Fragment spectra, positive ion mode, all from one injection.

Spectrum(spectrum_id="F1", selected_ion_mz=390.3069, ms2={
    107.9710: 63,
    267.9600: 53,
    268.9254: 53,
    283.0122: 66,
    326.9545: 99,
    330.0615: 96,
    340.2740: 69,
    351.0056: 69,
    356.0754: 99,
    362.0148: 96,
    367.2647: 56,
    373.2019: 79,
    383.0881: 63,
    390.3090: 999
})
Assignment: Tentative composition C21H41N3NaO2+. Another ion of the same compound would help confirm this. RT 389 s.

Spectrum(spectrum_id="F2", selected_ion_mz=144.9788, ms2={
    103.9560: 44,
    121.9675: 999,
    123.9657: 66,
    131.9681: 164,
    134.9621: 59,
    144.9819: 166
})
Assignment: Likely inorganic or metal-containing ion. A better scan would help confirm this. RT 547 s.

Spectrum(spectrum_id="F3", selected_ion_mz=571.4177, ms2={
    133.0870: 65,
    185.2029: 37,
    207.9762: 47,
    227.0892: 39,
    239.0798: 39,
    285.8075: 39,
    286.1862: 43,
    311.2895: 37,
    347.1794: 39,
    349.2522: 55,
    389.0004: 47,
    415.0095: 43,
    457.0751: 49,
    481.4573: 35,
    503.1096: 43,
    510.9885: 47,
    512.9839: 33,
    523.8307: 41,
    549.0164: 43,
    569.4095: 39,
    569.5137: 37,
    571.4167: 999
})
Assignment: Composition C30H60NaO8+; not identified further. Another ion of the same compound would help confirm this. RT 478 s.

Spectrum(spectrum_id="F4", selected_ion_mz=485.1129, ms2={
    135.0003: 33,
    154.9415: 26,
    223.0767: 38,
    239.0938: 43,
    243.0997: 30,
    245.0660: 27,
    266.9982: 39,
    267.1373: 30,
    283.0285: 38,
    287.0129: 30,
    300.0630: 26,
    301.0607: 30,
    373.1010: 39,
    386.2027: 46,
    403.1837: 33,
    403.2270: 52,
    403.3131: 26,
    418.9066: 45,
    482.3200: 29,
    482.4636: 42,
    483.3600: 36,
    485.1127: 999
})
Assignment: Tentative composition C23H21F3N2NaO3S+. Another ion of the same compound would help confirm this. RT 408 s.

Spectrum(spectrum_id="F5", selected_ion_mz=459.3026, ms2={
    109.0450: 62,
    180.1161: 83,
    211.0926: 76,
    235.0521: (253, "C12H12O3P+"),
    236.0461: 59,
    249.0731: 69,
    255.1872: 59,
    264.9294: 76,
    291.1159: 278,
    292.1099: 83,
    334.9064: 62,
    347.1766: (749, "C20H28O3P+"),
    348.1793: 212,
    379.2087: 87,
    381.3024: 87,
    395.2405: 80,
    403.2388: (999, "C24H36O3P+"),
    404.2473: (392, "C24H37O3P+•"),
    405.2182: 87,
    415.2941: 66,
    416.6640: 83,
    457.3430: 118
})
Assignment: Tentative composition C28H44O3P+. A better scan would help confirm this. RT 496 s.

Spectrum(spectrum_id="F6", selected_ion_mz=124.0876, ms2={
    83.0493: 13,
    83.0605: (13, "C4H7N2+"),
    124.0872: (999, "precursor")
})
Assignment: Tentative composition C6H10N3+. A better scan would help confirm this. RT 503 s.

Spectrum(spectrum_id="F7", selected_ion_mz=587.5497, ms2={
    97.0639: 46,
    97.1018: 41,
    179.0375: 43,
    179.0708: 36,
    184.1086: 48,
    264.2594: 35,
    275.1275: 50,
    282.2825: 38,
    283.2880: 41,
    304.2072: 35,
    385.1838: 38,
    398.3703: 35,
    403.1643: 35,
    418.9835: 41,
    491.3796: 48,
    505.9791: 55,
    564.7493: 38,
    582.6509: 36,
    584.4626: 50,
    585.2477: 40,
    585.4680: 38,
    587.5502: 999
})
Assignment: Tentative composition C36H72N2NaO2+. Another ion of the same compound would help confirm this. RT 526 s.

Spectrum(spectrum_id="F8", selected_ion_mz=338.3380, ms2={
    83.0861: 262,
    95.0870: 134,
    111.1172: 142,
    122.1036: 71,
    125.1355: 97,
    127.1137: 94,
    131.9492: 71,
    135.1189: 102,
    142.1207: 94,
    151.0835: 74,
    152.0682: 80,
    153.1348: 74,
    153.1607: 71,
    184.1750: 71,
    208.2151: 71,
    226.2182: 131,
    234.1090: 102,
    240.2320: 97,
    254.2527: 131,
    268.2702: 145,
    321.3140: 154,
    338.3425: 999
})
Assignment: No formula scored well. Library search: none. RT 495 s.

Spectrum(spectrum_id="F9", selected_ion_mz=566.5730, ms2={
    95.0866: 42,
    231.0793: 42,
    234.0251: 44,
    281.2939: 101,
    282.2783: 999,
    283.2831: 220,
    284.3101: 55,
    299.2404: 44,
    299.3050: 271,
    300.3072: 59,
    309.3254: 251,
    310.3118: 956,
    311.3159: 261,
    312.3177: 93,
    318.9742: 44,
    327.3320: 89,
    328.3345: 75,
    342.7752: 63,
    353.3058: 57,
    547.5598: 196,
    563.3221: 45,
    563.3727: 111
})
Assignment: Tentative composition C36H73N2O2+. The selected precursor is its M+1 isotope peak. RT 534 s.

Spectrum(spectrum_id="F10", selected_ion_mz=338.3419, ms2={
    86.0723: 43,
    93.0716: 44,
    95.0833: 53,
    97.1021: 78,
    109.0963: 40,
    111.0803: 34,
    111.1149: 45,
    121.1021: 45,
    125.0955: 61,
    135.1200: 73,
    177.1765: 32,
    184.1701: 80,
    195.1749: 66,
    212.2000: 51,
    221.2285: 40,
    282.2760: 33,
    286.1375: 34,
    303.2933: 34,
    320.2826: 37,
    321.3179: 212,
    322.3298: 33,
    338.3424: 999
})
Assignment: Composition C22H44NO+; not identified further. RT 493 s.

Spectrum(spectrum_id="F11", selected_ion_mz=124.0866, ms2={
    83.0611: (71, "C4H7N2+"),
    97.0670: 63,
    124.0871: (999, "precursor")
})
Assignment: Composition C6H10N3+; not identified further. A better scan would help confirm this. RT 478 s.

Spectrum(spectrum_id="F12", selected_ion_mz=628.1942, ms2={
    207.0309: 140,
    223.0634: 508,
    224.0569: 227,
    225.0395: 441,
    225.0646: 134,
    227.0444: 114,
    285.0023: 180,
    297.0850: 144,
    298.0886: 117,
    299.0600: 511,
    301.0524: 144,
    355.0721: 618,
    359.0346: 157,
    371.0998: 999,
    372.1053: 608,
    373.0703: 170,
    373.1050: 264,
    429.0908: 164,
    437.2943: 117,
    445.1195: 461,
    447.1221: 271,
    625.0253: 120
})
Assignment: Likely siloxane background ion. A better scan would help confirm this. RT 477 s.

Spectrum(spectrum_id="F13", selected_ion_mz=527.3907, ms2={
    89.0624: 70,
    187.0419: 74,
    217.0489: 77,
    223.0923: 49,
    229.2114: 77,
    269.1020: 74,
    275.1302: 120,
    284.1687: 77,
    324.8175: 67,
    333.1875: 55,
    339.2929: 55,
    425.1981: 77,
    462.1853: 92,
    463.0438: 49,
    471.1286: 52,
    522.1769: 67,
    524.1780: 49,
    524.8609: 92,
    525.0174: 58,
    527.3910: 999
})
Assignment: Tentative composition C28H56NaO7+. Another ion of the same compound would help confirm this. RT 479 s.

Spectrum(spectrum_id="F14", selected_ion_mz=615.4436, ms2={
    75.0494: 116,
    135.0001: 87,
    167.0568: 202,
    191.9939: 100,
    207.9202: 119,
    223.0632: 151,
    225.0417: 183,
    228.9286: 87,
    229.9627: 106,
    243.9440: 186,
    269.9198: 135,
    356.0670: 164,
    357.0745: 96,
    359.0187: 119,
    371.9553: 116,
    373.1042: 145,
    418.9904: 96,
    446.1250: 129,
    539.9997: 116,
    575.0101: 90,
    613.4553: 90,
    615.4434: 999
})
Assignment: Composition C32H64NaO9+; not identified further. Another ion of the same compound would help confirm this. Some main peaks are unassigned, so the spectrum may be mixed. RT 477 s.

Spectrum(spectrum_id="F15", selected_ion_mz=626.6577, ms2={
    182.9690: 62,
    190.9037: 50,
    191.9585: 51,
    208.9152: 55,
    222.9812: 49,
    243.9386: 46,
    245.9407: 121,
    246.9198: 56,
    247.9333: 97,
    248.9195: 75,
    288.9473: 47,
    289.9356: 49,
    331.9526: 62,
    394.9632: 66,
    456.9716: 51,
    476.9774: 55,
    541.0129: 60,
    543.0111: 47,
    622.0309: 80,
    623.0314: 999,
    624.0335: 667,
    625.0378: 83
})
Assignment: Likely inorganic or metal-containing ion. RT 555 s.

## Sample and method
Run details: blank injection
